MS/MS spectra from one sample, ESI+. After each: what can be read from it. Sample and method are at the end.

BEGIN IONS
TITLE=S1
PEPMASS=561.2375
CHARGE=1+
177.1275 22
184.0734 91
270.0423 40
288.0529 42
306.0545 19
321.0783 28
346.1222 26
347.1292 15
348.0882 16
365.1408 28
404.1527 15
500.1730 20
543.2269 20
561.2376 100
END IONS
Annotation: Formula candidates: C27H37N4O7S+, score 0.21. Mass differences fit H2O to 543.2269. It comes off at 373 s.

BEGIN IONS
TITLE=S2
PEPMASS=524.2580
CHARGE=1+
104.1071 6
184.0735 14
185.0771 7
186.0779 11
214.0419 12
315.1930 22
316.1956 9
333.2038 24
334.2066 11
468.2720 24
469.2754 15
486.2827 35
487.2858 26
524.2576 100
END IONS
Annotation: Small ions: 104.1071 C5H14NO+. Often a marker: 104.1071 (choline); isomers are possible. It comes off at 374 s.

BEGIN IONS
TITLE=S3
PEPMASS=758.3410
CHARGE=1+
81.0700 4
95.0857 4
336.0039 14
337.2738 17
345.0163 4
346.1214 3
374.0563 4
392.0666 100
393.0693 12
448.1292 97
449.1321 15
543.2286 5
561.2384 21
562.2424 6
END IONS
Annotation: No annotation. It comes off at 374 s.

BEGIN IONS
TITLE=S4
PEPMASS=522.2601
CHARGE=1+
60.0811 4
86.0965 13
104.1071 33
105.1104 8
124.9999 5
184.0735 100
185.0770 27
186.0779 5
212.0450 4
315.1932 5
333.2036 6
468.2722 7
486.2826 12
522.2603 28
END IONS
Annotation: Mass differences fit HCl to 486.2826. Small ions: 104.1071 C5H14NO+, 86.0965 C5H12N+. Often a marker: 104.1071 (choline); isomers are possible. It comes off at 375 s.

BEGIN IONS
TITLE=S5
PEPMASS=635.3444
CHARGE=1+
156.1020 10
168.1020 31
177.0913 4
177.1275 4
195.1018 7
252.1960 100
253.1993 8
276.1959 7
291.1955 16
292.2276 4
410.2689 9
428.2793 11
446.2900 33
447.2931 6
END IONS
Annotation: Formula candidates: C35H47N4O7+, score 0.17. Small ions: 156.1020 C8H14NO2+. It comes off at 381 s.

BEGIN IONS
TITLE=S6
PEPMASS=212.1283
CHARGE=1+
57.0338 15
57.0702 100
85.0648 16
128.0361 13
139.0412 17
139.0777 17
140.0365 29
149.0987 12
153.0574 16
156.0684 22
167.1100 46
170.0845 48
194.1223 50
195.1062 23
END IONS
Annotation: Small ions: 85.0648 C5H9O+, 57.0702 C4H9+, 57.0338 C3H5O+. It comes off at 384 s.

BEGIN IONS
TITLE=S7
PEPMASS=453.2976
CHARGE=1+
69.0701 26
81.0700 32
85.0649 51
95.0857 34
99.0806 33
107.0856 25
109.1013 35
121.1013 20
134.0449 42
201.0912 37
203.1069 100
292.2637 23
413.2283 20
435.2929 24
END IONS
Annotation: Small ions: 109.1013 C8H13+, 107.0856 C8H11+, 99.0806 C6H11O+, 95.0857 C7H11+, 85.0649 C5H9O+, 81.0700 C6H9+, 69.0701 C5H9+. It comes off at 398 s.

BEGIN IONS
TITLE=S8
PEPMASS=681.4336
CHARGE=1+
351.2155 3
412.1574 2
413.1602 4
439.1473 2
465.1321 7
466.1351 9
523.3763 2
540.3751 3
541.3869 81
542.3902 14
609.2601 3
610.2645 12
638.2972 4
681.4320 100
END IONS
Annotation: Formula candidates: C36H61N2O10+, score 0.48. It comes off at 400 s.

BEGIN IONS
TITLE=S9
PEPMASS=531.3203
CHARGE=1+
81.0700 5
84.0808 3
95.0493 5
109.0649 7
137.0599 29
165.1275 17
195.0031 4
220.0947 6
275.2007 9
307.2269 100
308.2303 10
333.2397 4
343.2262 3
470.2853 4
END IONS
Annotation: Small ions: 165.1275 C11H17O+, 137.0599 C8H9O2+, 109.0649 C7H9O+, 81.0700 C6H9+. It comes off at 403 s.

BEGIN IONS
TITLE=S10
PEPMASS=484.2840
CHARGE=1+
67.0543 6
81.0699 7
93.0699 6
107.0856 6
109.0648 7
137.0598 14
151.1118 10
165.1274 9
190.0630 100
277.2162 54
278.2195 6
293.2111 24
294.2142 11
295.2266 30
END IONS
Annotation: Formula candidates: C24H42N3O5S+, score 0.49; C32H38NO3+, score 0.32. Small ions: 165.1274 C11H17O+, 151.1118 C10H15O+, 109.0648 C7H9O+, 107.0856 C8H11+, 93.0699 C7H9+, 81.0699 C6H9+, 67.0543 C5H7+. It comes off at 412 s.

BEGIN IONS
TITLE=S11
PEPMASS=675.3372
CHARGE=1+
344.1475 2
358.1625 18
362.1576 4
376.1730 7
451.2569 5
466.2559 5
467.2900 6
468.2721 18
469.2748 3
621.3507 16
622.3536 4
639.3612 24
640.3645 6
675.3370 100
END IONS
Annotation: Mass differences fit HCl to 639.3612. It comes off at 413 s.

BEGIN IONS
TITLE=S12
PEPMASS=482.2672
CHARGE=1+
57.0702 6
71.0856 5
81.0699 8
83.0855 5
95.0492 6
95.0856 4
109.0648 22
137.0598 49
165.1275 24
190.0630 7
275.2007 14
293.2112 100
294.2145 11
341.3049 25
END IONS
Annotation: Tentative composition C27H36N3O5+. This scan alone may not settle the call. It comes off at 413 s.

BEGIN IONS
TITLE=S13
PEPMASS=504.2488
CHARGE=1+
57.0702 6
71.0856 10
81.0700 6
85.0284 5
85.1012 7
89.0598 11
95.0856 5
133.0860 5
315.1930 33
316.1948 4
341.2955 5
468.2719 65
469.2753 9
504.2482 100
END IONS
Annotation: Mass differences fit HCl to 468.2719. Small ions: 133.0860 C6H13O3+, 95.0856 C7H11+, 89.0598 C4H9O2+, 85.1012 C6H13+, 85.0284 C4H5O2+, 81.0700 C6H9+, 71.0856 C5H11+, 57.0702 C4H9+. Often a marker: 89.0598 (polyethylene glycol unit); isomers are possible. It comes off at 416 s.

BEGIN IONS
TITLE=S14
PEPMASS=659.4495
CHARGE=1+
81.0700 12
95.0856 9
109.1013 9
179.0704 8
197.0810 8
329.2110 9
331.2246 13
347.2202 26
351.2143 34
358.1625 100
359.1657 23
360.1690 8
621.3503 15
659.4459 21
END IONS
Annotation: Formula candidates: C37H64NaO8+, score 0.38. Small ions: 109.1013 C8H13+, 95.0856 C7H11+, 81.0700 C6H9+. It comes off at 418 s.

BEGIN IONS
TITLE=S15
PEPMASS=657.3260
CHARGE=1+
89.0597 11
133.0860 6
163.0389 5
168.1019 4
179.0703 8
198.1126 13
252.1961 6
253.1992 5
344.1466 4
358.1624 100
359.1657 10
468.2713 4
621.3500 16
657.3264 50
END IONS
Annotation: Mass differences fit HCl to 621.3500. Small ions: 133.0860 C6H13O3+, 89.0597 C4H9O2+. It comes off at 419 s.

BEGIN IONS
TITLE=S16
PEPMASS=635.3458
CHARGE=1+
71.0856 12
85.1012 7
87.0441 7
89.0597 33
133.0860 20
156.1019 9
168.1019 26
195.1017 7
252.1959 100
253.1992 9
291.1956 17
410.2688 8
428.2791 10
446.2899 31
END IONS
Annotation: Small ions: 156.1019 C8H14NO2+, 133.0860 C6H13O3+, 89.0597 C4H9O2+, 87.0441 C4H7O2+, 85.1012 C6H13+, 71.0856 C5H11+. Often a marker: 133.0860 (polyethylene glycol unit), 89.0597 (polyethylene glycol unit); isomers are possible. It comes off at 419 s.

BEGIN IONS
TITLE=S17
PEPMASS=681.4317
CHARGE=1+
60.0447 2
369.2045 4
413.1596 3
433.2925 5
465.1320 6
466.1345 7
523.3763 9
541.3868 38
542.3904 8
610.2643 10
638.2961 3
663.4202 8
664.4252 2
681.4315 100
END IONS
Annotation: Formula candidates: C36H61N2O10+, score 0.88. If right, neutral C36H60N2O10, [M+H]+. Mass differences fit H2O to 663.4202. Small ions: 60.0447 C2H6NO+. It comes off at 428 s.

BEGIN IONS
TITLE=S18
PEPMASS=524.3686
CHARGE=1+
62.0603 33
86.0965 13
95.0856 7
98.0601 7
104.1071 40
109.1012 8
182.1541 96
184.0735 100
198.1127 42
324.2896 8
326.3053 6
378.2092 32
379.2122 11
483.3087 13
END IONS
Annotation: Small ions: 109.1012 C8H13+, 104.1071 C5H14NO+, 98.0601 C5H8NO+, 95.0856 C7H11+, 86.0965 C5H12N+, 62.0603 C2H8NO+. Often a marker: 104.1071 (choline); isomers are possible. It comes off at 428 s.

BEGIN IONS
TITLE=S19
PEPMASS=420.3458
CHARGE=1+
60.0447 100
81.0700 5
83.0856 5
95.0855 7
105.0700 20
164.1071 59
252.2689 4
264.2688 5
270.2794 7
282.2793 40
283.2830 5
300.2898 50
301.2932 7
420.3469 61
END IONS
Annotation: Tentative composition C26H46NO3+. It comes off at 431 s.

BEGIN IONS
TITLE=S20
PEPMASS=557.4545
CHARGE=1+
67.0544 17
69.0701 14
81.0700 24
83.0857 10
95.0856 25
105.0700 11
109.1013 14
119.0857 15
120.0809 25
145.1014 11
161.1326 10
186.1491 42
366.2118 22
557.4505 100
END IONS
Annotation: Formula candidates: C31H61N2O6+, score 0.28. Small ions: 120.0809 C8H10N+, 119.0857 C9H11+, 109.1013 C8H13+, 105.0700 C8H9+, 95.0856 C7H11+, 81.0700 C6H9+, 69.0701 C5H9+, 67.0544 C5H7+. Often a marker: 120.0809 (phenylalanine immonium); isomers are possible. It comes off at 444 s.

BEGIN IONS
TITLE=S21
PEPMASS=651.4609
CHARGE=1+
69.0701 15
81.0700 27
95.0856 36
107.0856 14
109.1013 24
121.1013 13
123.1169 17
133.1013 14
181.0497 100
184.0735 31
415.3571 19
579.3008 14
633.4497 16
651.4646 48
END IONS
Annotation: Formula candidates: C41H63O6+, score 0.73. Mass differences fit H2O to 633.4497. Small ions: 133.1013 C10H13+, 123.1169 C9H15+, 109.1013 C8H13+, 107.0856 C8H11+, 95.0856 C7H11+, 81.0700 C6H9+, 69.0701 C5H9+. It comes off at 444 s.

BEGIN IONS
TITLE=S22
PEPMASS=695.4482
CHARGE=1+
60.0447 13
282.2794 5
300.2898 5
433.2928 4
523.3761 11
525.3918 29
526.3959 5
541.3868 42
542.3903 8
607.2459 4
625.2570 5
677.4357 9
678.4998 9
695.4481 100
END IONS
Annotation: Formula candidates: C37H63N2O10+, score 0.66. If right, neutral C37H62N2O10, [M+H]+. Small ions: 60.0447 C2H6NO+. It comes off at 447 s.

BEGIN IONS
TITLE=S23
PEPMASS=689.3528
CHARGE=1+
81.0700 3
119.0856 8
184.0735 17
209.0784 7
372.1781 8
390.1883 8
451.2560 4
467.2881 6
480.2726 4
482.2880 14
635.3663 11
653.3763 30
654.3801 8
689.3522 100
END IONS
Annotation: Mass differences fit HCl to 653.3763. Small ions: 119.0856 C9H11+, 81.0700 C6H9+. It comes off at 452 s.

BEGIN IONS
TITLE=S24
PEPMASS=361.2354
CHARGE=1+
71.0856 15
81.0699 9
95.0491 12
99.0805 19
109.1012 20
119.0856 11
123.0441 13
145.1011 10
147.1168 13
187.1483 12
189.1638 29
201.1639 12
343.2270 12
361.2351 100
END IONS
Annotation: Tentative composition C20H34NaO4+. This ion alone may not settle the call. It comes off at 460 s.

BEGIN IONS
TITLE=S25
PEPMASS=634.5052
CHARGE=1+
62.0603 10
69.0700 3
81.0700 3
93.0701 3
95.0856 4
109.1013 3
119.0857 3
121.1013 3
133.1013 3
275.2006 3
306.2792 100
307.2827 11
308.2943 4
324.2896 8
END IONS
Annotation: Tentative composition C38H68NO6+. It comes off at 466 s.

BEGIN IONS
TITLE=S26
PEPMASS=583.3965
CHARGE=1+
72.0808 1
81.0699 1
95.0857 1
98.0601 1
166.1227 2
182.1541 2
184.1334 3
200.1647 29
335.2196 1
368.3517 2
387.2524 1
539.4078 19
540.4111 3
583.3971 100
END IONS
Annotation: Mass differences fit CO2 to 539.4078. Small ions: 166.1227 C10H16NO+, 72.0808 C4H10N+. It comes off at 472 s.

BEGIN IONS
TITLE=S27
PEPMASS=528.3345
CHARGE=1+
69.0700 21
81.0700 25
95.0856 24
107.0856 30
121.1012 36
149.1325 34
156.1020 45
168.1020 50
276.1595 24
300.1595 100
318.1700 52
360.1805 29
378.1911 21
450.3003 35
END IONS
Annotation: Small ions: 156.1020 C8H14NO2+, 149.1325 C11H17+, 107.0856 C8H11+, 95.0856 C7H11+, 81.0700 C6H9+, 69.0700 C5H9+. It comes off at 476 s.

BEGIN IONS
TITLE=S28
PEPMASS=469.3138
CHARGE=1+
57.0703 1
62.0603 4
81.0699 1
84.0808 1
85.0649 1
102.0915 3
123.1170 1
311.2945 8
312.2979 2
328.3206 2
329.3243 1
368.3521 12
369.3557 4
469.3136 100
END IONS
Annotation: Ion formula C24H46NaO7+; adduct and structure open. This ion alone may not settle the call. It comes off at 482 s.

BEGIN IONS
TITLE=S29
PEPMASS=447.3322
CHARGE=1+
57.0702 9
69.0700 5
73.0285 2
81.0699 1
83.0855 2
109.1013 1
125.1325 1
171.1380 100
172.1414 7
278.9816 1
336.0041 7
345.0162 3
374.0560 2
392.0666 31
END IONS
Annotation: Tentatively Tetraethylene glycol di(2-ethylhexanoate), CCCCC(CC)C(=O)OCCOCCOCCOCCOC(=O)C(CC)CCCC or a related isomer (C24H46O7, [M+H]+). It comes off at 483 s.
Ranked candidates for C24H46O7 [M+H]+: Tetraethylene glycol di(2-ethylhexanoate), CCCCC(CC)C(=O)OCCOCCOCCOCCOC(=O)C(CC)CCCC 0.46 | 2-[2-[2-(2-octanoyloxyethoxy)ethoxy]ethoxy]ethyl octanoate, CCCCCCCC(=O)OCCOCCOCCOCCOC(=O)CCCCCCC 0.06 | CC(C)CCCCC(=O)OCCOCCOCCOCCOC(=O)CCCCC(C)C 0.03 | not listed 0.45

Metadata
Species: Alternaria
Acquired on: Q Exactive
Sample metadata: extract: ethyl acetate; time: 3 weeks; material: fungal culture extract; method: C18 reverse phase, positive ESI, Q Exactive
Study: Chemical and Genetic Fungal Diversity
